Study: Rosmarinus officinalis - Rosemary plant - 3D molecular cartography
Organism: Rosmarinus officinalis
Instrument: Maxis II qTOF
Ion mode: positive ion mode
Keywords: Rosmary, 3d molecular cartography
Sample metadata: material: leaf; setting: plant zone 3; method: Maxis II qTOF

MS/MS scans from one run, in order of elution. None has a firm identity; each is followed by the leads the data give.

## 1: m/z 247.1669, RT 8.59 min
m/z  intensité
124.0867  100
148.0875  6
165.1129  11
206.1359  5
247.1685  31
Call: Tentative composition C12H19N6+. (p = 0.74).
Peak assignments: 124.0867 = C6H10N3+; 148.0875 = C8H10N3+ (C4H9N3 lost); 165.1129 = C8H13N4+ (C4H6N2 lost); 247.1685 = C12H19N6+ precursor

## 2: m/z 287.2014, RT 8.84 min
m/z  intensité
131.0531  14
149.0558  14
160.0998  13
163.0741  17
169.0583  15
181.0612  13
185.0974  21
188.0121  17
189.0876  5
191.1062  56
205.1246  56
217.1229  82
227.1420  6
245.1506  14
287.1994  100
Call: Ion formula C19H27O2+; adduct and structure open. This scan alone may not settle the call.

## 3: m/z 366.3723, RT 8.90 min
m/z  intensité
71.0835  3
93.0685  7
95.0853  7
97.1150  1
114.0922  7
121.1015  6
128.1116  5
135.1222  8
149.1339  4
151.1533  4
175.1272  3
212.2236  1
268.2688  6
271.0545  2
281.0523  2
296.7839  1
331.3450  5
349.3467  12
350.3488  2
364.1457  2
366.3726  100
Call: Ion formula C24H48NO+; adduct and structure open.

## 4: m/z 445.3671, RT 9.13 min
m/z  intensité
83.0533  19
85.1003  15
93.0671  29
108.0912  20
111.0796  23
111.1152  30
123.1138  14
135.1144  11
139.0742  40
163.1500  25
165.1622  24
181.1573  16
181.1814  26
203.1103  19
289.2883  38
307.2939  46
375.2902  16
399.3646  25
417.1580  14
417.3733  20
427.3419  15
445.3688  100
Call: Tentative composition C29H49O3+. This scan alone may not settle the call.

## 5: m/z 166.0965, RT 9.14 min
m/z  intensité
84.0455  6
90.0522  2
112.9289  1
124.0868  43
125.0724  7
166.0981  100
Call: Ion C8H12N3O+, likely [M+H]+ of C8H11N3O; structure open. This scan alone may not settle the call. (p = 0.75).
Peak assignments: 124.0868 = C6H10N3+ (C2H2O lost); 166.0981 = C8H12N3O+ precursor

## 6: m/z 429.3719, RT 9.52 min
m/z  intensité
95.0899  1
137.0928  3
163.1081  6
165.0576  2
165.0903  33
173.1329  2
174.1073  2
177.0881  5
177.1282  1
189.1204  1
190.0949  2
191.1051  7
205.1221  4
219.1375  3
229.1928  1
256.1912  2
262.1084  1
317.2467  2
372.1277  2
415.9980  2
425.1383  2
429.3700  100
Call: Ion formula C29H49O2+; adduct and structure open. This scan alone may not settle the call. (p = 0.96).
Peak assignments: 165.0903 = C10H13O2+; 173.1329 = C13H17+; 191.1051 = C12H15O2+; 205.1221 = C13H17O2+; 219.1375 = C14H19O2+; 317.2467 = C21H33O2+; 429.3700 = C29H49O2+ precursor

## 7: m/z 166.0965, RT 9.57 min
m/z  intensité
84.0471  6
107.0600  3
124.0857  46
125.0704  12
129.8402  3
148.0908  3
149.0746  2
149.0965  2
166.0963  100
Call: Ion C8H12N3O+, likely [M+H]+ of C8H11N3O; structure open. (p = 0.89).
Chance of each structure for C8H11N3O [M+H]+: 0.08 CC(=O)Nc1ccc(C)c(N)n1 (in silico); 0.04 CC(=O)Nc1cc(C)cc(N)n1 (in silico); 0.03 CC(=O)Nc1nc(N)ccc1C (in silico); 0.85 none of these
Peak assignments: 107.0600 = C6H7N2+ (C2H5NO lost); 124.0857 = C6H10N3+ (C2H2O lost); 125.0704 = C6H9N2O+ (C2H3N lost); 166.0963 = C8H12N3O+ precursor

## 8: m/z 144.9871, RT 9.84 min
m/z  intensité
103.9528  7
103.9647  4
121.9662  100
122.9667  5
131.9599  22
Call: Likely inorganic or metal-containing ion. (p = 0.80)

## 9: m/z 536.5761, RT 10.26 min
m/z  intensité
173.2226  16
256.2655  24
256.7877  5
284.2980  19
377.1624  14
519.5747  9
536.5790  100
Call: Tentative composition C36H74NO+.

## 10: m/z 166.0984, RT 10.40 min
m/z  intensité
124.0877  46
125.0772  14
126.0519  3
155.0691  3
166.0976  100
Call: Tentative composition C8H12N3O+. This scan alone may not settle the call.
